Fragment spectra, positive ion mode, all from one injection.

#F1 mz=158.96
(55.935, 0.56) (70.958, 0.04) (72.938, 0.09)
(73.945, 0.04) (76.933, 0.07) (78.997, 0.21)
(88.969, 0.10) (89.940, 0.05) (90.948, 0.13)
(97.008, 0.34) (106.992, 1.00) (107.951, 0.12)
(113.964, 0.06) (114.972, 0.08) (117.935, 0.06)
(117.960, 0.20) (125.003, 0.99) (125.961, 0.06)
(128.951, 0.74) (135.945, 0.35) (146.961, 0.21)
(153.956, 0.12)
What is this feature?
Likely inorganic or metal-containing ion. RT = 3.5 min

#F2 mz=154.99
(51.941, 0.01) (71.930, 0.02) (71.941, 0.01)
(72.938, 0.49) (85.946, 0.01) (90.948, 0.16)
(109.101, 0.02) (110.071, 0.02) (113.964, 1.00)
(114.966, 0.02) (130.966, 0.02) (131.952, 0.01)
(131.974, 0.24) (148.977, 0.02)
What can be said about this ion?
Likely inorganic or metal-containing ion. RT = 3.5 min

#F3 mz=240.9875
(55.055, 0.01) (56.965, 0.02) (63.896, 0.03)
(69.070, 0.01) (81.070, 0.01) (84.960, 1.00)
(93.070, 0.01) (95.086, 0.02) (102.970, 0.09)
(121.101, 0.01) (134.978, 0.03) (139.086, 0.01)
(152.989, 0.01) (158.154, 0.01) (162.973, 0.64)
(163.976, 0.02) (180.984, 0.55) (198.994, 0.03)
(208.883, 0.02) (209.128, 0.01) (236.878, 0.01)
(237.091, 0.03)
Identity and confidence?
Likely inorganic or metal-containing ion. RT = 3.5 min

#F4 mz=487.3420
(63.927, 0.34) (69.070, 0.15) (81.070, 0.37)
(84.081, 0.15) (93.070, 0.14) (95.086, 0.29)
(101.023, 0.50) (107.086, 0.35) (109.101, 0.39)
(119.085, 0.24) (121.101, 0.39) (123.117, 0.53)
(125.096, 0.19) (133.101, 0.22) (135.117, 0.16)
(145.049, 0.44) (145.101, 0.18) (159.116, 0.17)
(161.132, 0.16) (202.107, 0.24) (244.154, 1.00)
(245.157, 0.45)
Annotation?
Fragments with one fitting formula: 161.132 C12H17+, 145.101 C11H13+, 119.085 C9H11+, 109.101 C8H13+, 107.086 C8H11+, 101.023 C4H5O3+, 95.086 C7H11+, 93.070 C7H9+, 84.081 C5H10N+, 81.070 C6H9+, 69.070 C5H9+. RT = 3.5 min

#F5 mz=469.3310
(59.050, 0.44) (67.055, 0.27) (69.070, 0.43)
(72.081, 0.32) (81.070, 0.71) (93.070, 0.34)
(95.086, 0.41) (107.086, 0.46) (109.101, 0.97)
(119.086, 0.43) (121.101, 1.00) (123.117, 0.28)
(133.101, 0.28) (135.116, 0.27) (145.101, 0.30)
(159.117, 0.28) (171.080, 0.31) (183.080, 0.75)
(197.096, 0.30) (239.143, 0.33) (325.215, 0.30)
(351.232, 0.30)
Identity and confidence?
Fragments with one fitting formula: 159.117 C12H15+, 145.101 C11H13+, 119.086 C9H11+, 109.101 C8H13+, 107.086 C8H11+, 95.086 C7H11+, 93.070 C7H9+, 81.070 C6H9+, 72.081 C4H10N+, 69.070 C5H9+, 67.055 C5H7+, 59.050 C3H7O+. RT = 3.5 min

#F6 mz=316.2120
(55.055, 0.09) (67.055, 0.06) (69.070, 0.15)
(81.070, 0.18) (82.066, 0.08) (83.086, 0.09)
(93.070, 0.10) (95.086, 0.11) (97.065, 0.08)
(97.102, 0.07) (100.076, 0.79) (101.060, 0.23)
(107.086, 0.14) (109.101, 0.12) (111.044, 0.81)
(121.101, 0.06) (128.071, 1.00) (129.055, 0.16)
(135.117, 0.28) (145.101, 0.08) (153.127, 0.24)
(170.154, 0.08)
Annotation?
Fragments with one fitting formula: 109.101 C8H13+, 107.086 C8H11+, 101.060 C5H9O2+, 100.076 C5H10NO+, 97.102 C7H13+, 97.065 C6H9O+, 95.086 C7H11+, 93.070 C7H9+, 83.086 C6H11+, 82.066 C5H8N+, 81.070 C6H9+, 69.070 C5H9+, 67.055 C5H7+, 55.055 C4H7+. RT = 3.5 min

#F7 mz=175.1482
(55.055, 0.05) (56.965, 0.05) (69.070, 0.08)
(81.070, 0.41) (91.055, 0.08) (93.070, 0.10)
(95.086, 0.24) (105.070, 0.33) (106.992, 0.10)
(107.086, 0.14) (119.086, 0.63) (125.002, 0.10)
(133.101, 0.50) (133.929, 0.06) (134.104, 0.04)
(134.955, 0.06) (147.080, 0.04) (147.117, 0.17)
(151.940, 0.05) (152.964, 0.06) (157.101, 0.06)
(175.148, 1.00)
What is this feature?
Fragments with one fitting formula: 119.086 C9H11+, 107.086 C8H11+, 105.070 C8H9+, 95.086 C7H11+, 93.070 C7H9+, 91.055 C7H7+, 81.070 C6H9+, 69.070 C5H9+, 55.055 C4H7+. RT = 3.5 min

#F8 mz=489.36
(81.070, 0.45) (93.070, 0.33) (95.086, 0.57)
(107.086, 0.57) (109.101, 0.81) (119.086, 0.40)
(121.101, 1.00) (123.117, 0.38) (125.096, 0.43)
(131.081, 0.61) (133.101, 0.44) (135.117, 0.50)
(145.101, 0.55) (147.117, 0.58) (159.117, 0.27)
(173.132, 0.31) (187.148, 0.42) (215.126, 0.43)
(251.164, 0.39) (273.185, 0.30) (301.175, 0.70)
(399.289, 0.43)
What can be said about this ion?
Fragments with one fitting formula: 173.132 C13H17+, 159.117 C12H15+, 145.101 C11H13+, 131.081 C5H11N2O2+, 119.086 C9H11+, 109.101 C8H13+, 107.086 C8H11+, 95.086 C7H11+, 93.070 C7H9+, 81.070 C6H9+. RT = 3.5 min

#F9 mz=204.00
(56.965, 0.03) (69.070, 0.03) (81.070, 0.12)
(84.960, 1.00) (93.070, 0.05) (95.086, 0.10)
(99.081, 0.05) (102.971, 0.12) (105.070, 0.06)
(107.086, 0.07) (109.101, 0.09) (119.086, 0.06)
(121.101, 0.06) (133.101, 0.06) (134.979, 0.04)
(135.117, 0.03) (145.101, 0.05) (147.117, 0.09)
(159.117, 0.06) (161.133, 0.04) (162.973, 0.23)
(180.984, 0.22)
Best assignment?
Probably not a sample metabolite as such: calcium adduct ion, CaC5H10NO3S+. RT = 3.6 min

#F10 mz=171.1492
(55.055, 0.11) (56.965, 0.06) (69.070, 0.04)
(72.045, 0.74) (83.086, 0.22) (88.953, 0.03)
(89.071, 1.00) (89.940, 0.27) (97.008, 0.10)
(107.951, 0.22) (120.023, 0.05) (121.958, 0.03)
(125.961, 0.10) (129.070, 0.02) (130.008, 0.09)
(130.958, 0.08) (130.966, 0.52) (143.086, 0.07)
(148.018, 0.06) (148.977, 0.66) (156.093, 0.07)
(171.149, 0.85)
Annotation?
Fragments with one fitting formula: 89.071 C3H9N2O+, 83.086 C6H11+, 72.045 C3H6NO+, 55.055 C4H7+. RT = 3.6 min

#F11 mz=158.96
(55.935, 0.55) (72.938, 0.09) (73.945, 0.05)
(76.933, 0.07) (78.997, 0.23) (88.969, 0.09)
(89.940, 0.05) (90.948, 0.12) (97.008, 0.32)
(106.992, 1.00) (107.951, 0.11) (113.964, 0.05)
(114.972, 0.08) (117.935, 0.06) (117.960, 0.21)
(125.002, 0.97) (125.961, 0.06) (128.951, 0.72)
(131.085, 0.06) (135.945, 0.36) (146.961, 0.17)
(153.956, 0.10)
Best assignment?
Likely inorganic or metal-containing ion. RT = 3.6 min

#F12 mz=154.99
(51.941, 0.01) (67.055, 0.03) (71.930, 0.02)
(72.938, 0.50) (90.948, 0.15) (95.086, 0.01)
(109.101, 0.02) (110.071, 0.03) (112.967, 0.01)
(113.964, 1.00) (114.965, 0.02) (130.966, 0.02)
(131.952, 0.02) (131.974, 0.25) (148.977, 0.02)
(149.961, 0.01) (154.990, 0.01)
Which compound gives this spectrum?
Likely inorganic or metal-containing ion. RT = 3.6 min

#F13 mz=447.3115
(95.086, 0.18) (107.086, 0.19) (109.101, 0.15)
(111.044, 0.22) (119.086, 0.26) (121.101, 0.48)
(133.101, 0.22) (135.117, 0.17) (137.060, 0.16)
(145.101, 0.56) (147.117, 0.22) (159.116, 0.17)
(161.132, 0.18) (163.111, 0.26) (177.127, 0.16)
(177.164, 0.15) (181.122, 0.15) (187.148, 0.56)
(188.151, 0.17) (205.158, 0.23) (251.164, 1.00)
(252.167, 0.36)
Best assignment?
Fragments with one fitting formula: 161.132 C12H17+, 159.116 C12H15+, 145.101 C11H13+, 119.086 C9H11+, 109.101 C8H13+, 107.086 C8H11+, 95.086 C7H11+. RT = 3.6 min

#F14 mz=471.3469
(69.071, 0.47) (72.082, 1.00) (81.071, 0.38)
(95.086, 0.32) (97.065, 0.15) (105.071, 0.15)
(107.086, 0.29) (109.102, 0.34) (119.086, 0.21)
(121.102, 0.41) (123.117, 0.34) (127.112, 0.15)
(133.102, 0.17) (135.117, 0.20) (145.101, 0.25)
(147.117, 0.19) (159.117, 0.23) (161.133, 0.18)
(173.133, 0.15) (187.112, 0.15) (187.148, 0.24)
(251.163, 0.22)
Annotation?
Fragments with one fitting formula: 173.133 C13H17+, 161.133 C12H17+, 159.117 C12H15+, 145.101 C11H13+, 127.112 C8H15O+, 119.086 C9H11+, 109.102 C8H13+, 107.086 C8H11+, 105.071 C8H9+, 97.065 C6H9O+, 95.086 C7H11+, 81.071 C6H9+, 72.082 C4H10N+, 69.071 C5H9+. RT = 3.6 min

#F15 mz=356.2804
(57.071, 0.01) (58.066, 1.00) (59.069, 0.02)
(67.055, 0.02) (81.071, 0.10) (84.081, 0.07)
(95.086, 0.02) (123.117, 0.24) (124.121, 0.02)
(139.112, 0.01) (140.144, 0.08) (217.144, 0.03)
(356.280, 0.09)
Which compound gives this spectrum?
Fragments with one fitting formula: 140.144 C9H18N+, 84.081 C5H10N+, 81.071 C6H9+, 58.066 C3H8N+. RT = 3.6 min

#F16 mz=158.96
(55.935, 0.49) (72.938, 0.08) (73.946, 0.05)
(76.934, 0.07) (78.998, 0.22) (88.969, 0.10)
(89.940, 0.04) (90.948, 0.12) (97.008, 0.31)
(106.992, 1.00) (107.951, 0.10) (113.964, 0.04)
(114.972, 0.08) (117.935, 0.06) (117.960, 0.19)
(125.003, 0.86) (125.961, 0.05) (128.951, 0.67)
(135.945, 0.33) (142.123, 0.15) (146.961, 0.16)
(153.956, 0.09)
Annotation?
Likely inorganic or metal-containing ion. RT = 3.6 min

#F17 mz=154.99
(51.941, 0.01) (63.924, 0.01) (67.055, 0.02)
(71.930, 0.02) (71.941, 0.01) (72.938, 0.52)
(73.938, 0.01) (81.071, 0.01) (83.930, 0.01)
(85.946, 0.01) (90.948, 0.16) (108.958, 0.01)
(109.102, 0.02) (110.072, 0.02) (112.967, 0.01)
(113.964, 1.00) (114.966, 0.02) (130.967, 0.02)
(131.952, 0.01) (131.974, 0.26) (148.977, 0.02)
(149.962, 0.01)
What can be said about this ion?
Likely inorganic or metal-containing ion. RT = 3.6 min

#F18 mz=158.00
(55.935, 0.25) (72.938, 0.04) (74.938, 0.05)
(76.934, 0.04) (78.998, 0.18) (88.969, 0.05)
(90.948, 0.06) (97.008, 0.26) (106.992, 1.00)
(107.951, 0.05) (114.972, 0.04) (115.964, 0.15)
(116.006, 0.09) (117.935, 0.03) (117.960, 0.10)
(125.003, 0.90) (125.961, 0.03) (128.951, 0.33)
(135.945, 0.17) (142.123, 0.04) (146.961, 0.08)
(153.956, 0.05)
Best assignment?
Likely inorganic or metal-containing ion. RT = 3.6 min

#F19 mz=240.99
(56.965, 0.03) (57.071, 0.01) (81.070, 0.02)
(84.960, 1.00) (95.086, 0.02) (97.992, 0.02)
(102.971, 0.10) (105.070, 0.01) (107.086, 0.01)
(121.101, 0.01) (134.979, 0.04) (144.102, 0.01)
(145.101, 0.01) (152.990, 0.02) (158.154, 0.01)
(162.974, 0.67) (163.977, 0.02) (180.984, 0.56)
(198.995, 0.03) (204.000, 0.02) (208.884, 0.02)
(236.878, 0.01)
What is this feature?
Likely inorganic or metal-containing ion. RT = 3.6 min

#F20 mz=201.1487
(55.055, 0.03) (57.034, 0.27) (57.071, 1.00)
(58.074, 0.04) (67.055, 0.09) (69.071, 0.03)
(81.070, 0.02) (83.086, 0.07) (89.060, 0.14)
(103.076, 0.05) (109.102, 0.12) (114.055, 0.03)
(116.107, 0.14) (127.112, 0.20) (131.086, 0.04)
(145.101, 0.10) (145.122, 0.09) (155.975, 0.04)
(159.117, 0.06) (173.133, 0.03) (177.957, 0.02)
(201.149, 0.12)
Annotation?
Fragments with one fitting formula: 127.112 C8H15O+, 109.102 C8H13+, 103.076 C5H11O2+, 89.060 C4H9O2+, 83.086 C6H11+, 67.055 C5H7+, 57.071 C4H9+, 57.034 C3H5O+. RT = 3.6 min

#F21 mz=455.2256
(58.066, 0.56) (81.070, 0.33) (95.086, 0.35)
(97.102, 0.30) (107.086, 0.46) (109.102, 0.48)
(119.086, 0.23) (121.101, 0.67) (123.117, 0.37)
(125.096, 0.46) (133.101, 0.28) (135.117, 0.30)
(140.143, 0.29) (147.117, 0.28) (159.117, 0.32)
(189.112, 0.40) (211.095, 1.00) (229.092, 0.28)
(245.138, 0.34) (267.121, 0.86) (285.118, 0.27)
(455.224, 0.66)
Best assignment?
Fragments with one fitting formula: 159.117 C12H15+, 140.143 C9H18N+, 125.096 C8H13O+, 119.086 C9H11+, 109.102 C8H13+, 107.086 C8H11+, 97.102 C7H13+, 95.086 C7H11+, 81.070 C6H9+, 58.066 C3H8N+. RT = 3.6 min

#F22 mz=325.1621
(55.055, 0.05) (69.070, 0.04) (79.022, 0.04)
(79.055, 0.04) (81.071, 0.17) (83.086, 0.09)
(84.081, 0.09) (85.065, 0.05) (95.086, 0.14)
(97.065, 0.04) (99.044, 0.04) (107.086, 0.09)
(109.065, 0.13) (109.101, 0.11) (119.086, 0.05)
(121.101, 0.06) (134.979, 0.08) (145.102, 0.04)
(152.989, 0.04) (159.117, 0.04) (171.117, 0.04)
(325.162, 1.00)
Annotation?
Fragments with one fitting formula: 171.117 C13H15+, 159.117 C12H15+, 145.102 C11H13+, 119.086 C9H11+, 109.101 C8H13+, 109.065 C7H9O+, 107.086 C8H11+, 99.044 C5H7O2+, 97.065 C6H9O+, 95.086 C7H11+, 85.065 C5H9O+, 84.081 C5H10N+, 83.086 C6H11+, 81.071 C6H9+, 79.055 C6H7+, 69.070 C5H9+, 55.055 C4H7+. Often a marker: 84.081 (lysine or pipecolate immonium); isomers are possible. RT = 3.6 min

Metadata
Organism: Euphorbiaceae
Mass spectrometer: Q-Exactive Plus
Preparation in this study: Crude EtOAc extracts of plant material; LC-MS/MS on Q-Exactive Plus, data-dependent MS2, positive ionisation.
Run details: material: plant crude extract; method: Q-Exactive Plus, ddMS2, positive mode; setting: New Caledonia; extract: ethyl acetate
Dataset: New Caledonian Euphorbiaceae part2
